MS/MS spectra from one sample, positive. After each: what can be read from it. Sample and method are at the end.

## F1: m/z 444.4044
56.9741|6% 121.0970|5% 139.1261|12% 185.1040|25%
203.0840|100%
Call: Tentative composition C26H54NO4+. A better scan would help confirm this. Retention 789 s.

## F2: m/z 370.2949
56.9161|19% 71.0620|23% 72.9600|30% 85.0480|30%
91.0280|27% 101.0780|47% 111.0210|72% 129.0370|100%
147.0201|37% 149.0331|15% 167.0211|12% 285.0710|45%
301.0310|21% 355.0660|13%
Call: Tentative composition C21H40NO4+. A better scan would help confirm this. Some main peaks are unassigned, so the spectrum may be mixed. Retention 789 s.

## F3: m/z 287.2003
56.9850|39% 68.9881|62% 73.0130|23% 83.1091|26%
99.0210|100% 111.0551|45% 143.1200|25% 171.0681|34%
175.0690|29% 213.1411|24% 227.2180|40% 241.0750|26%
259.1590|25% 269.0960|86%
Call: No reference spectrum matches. No formula scored well. Retention 789 s.

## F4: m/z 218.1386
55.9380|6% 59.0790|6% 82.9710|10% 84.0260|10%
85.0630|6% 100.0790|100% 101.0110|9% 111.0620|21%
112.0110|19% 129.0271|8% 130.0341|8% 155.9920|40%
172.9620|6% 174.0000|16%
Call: Tentative composition C10H20NO4+. Some main peaks are unassigned, so the spectrum may be mixed. Retention 789 s.

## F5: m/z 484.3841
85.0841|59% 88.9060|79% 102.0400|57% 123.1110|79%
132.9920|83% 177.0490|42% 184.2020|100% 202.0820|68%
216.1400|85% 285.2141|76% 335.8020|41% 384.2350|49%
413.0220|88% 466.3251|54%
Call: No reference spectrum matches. No formula scored well. Retention 789 s.

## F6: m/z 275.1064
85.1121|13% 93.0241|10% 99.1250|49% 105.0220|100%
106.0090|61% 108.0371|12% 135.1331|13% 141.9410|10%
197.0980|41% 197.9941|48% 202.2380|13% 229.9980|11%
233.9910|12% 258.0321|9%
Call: Ion formula C19H15O2+; adduct and structure open. A better scan would help confirm this. Some main peaks are unassigned, so the spectrum may be mixed. Retention 790 s.

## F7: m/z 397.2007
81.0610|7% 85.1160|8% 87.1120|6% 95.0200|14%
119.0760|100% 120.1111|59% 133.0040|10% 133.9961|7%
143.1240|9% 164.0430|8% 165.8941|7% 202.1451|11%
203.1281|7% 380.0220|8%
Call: Ion formula C24H29O5+; adduct and structure open. A better scan would help confirm this. Some main peaks are unassigned, so the spectrum may be mixed. Retention 790 s.

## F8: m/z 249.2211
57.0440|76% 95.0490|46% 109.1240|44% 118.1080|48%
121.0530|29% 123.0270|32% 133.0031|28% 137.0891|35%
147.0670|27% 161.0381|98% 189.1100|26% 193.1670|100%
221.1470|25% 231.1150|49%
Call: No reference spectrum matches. No formula scored well. Retention 790 s.

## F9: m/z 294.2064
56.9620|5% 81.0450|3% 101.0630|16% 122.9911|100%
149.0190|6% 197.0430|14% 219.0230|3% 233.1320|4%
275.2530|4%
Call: Tentative composition C17H28NO3+. Some main peaks are unassigned, so the spectrum may be mixed. Retention 790 s.

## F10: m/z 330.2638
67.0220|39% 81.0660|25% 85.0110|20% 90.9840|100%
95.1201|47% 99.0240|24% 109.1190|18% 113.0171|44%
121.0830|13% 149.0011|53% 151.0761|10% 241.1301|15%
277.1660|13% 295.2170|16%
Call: Tentative composition C18H36NO4+. Some main peaks are unassigned, so the spectrum may be mixed. Retention 790 s.

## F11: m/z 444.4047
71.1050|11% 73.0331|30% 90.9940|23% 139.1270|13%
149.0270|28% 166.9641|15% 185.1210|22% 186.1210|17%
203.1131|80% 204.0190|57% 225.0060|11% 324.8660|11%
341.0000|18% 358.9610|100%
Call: Tentative composition C26H54NO4+. Some main peaks are unassigned, so the spectrum may be mixed. Retention 790 s.

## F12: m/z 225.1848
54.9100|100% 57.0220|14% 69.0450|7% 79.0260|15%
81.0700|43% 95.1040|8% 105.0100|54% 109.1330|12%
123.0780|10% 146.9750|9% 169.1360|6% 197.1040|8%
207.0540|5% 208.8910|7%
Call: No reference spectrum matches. No formula scored well. Retention 790 s.

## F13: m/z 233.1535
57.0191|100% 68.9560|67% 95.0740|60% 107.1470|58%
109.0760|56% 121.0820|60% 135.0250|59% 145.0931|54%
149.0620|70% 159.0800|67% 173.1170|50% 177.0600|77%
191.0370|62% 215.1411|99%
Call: Tentative composition C15H21O2+. The call may need more than this one scan. Retention 790 s.

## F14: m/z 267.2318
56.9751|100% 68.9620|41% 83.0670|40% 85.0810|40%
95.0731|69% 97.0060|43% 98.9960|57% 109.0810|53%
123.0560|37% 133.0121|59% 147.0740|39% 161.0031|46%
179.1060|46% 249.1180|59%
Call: Tentative composition C17H31O2+. Some main peaks are unassigned, so the spectrum may be mixed. Retention 790 s.

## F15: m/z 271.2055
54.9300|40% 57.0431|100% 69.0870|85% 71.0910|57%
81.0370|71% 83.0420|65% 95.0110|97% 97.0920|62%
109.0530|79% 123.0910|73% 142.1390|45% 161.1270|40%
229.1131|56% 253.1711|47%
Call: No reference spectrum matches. No formula scored well. Retention 790 s.

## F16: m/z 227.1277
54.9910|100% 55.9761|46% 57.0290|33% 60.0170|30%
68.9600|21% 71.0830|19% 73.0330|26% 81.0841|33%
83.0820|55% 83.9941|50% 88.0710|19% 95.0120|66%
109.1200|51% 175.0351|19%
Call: Tentative composition C12H19O4+. Some main peaks are unassigned, so the spectrum may be mixed. Retention 791 s.

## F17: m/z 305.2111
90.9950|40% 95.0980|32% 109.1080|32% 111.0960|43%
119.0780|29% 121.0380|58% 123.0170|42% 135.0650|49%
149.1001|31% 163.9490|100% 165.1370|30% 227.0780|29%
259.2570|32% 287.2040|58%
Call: Tentative composition C19H29O3+. Retention 791 s.

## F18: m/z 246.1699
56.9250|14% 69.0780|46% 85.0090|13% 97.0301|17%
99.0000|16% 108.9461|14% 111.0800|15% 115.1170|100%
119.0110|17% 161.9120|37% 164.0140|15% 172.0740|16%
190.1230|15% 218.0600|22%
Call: Tentative composition C12H24NO4+. Some main peaks are unassigned, so the spectrum may be mixed. Retention 791 s.

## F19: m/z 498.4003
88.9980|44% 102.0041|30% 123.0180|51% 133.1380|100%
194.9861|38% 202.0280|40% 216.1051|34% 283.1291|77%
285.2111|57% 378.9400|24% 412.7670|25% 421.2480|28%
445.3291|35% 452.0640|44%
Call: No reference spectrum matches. No formula scored well. Retention 791 s.

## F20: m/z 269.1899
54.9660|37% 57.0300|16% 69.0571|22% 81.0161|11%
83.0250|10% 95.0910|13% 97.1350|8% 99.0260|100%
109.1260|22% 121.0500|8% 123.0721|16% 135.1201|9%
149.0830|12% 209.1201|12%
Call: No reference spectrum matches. No formula scored well. Retention 791 s.

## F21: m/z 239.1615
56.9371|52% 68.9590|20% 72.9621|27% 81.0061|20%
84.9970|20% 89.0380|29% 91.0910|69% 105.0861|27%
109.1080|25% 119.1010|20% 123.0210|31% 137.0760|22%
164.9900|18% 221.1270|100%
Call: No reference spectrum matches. No formula scored well. Retention 791 s.

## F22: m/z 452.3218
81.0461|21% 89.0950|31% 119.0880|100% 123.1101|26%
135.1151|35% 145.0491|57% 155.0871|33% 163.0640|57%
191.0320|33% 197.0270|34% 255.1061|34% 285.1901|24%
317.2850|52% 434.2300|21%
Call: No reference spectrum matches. No formula scored well. Retention 792 s.

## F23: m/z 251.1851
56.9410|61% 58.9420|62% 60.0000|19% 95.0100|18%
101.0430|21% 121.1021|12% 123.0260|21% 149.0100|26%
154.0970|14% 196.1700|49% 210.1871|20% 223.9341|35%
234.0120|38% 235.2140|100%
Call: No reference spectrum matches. No formula scored well. Retention 792 s.

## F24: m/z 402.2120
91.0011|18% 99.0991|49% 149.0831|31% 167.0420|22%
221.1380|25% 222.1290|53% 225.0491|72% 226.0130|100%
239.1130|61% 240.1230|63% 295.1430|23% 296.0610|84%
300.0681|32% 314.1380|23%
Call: Likely siloxane background ion. A better scan would help confirm this. Retention 794 s.

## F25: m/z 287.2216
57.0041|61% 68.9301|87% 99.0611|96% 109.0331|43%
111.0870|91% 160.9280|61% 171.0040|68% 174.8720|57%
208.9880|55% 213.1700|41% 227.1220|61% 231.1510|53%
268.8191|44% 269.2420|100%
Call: Tentative composition C16H31O4+. Some main peaks are unassigned, so the spectrum may be mixed. Retention 794 s.

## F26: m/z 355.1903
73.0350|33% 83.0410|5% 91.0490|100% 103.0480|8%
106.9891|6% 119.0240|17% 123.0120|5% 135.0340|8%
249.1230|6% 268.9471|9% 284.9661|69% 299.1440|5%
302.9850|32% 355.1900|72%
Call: Likely siloxane background ion. A better scan would help confirm this. Retention 795 s.

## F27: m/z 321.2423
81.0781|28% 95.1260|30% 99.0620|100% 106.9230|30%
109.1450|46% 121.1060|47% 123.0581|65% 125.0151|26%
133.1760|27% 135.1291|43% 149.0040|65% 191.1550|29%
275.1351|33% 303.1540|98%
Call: Tentative composition C20H33O3+. Retention 795 s.

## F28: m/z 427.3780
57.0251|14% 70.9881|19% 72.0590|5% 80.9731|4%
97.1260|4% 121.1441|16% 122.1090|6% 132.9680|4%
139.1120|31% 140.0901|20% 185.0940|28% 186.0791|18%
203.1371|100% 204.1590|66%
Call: Tentative composition C26H51O4+. Some main peaks are unassigned, so the spectrum may be mixed. Retention 795 s.

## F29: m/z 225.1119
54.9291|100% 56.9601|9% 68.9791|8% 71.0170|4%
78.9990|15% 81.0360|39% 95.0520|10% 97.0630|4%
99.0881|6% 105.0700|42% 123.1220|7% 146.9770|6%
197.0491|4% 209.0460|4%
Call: Ion formula C12H17O4+; adduct and structure open. A better scan would help confirm this. Retention 795 s.

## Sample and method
Sample origin: Homo sapiens
Acquired on: Orbitrap Eclipse
Method: MS/MS in quadrupole linear ion trap
Material: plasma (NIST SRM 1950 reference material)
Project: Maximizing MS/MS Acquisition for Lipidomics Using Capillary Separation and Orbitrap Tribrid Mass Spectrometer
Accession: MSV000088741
